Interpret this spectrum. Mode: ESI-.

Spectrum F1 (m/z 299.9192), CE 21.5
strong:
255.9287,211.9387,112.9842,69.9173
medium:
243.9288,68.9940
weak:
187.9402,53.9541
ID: Reads as inorganic or metal-containing ion. Retention time: 28.9 min.

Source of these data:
Organism or sample type: Solanum lycopersicum
MS platform: Thermo Q Exactive Plus Orbitrap
Extract: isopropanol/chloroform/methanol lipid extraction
Strain: Moneymaker
Treatment: hypoxia (48 h waterlogging)
Material: roots
Method: C30 reversed phase, negative mode
This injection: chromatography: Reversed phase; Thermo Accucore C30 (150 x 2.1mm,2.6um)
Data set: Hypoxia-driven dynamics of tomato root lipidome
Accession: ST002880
